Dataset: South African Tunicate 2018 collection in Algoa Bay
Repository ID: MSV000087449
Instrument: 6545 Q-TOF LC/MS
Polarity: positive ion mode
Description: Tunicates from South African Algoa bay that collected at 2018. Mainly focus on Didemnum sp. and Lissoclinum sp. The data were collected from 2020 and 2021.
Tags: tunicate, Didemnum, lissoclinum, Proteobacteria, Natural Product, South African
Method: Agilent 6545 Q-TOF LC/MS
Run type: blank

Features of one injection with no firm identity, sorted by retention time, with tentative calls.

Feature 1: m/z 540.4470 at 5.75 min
strong (>30%): 89.059 133.085 177.111
medium (5-30%): 57.070 [C4H9+] 71.085 [C5H11+] 85.101 [C6H13+] 87.044 [C4H7O2+] 111.116 [C8H15+] 117.091 [C6H13O2+] 134.090 285.278 [C18H37O2+] 327.200 [C14H31O8+] 523.419 [C28H59O8+ (NH3 lost)] 524.422
Tentatively CCCCCCCCCCCCCCOCCOCCOCCOCCOCCOCCOCCO or a related isomer (C28H58O8, [M+NH4]+).
Chance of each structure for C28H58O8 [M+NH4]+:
  CCCCCCCCCCCCCCOCCOCCOCCOCCOCCOCCOCCO (31%)
  something else (69%)

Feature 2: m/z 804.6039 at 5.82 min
strong (>30%): 89.060 [C4H9O2+] 804.603 [C40H86NO14+ precursor]
medium (5-30%): 57.070 [C4H9+] 71.086 [C5H11+] 73.065 [C4H9O+] 87.044 [C4H7O2+] 117.091 [C6H13O2+] 133.086 [C6H13O3+] 175.097 177.110 184.074 285.276 787.577 [C40H83O14+ (NH3 lost)] 788.582
Tentatively CCCCCCCCCCCCCCOCCOCCOCCOCCOCCOCCOCCOCCOCCOCCOCCOCCOCCO or a related isomer (C40H82O14, [M+NH4]+).
Chance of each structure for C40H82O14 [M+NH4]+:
  CCCCCCCCCCCCCCOCCOCCOCCOCCOCCOCCOCCOCCOCCOCCOCCOCCOCCO (56%)
  something else (44%)

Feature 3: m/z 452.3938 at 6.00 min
strong (>30%): 71.085 [C5H11+] 85.101 [C6H13+] 89.060 133.085 239.146
medium (5-30%): 57.070 [C4H9+] 86.096 90.061 97.100 111.115 192.033 197.226 [C14H29+] 209.165 281.296
C24H54NO6+; most likely C24H50O6 as [M+NH4]+. No structure assigned.
Chance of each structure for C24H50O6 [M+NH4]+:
  CCCCCCCCCCCCCCOCCOCCOCCOCCOCCO (43%)
  CCCCCCCCCCOCCOCCOCCOCCOCCOCCCC (10%)
  CCCCCCCOCCOCCOCCOCCOCCOCCCCCCC (3%)
  something else (44%)

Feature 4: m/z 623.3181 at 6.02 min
strong (>30%): 623.318 [C34H48NaO9+ precursor]
medium (5-30%): 89.059 103.038 [C4H7O3+] 117.055 [C5H9O3+] 124.082 133.085 148.109 177.111 243.154
weak (<5%): 131.070 [C6H11O3+] 193.048 [C8H10NaO4+] 280.184 311.142 527.319
Ion formula probably C34H48NaO9+. A better scan would help confirm this.

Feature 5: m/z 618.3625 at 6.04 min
strong (>30%): 87.044 [C4H7O2+] 89.058 163.075 [C10H11O2+] 177.127 [C12H17O+] 191.106 [C12H15O2+] 277.144 [C16H21O4+]
medium (5-30%): 57.070 [C4H9+] 121.064 [C8H9O+] 178.129 192.110 207.101 [C12H15O3+] 219.140 221.078 263.162
Ion formula probably C34H52NO9+. Another ion of the same compound would help confirm this.

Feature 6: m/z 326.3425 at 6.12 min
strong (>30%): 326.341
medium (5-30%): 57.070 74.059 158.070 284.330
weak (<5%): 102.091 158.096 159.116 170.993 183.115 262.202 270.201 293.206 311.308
Ion formula probably C21H44NO+.

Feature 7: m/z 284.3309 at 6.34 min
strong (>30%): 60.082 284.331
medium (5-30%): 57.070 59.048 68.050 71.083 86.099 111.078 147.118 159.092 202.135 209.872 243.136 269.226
Ion formula C19H42N+; adduct and structure open.

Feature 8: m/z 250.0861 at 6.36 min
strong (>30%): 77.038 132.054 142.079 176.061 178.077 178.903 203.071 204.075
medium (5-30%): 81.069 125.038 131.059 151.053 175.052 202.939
Ion formula C16H12NO2+; adduct and structure open.
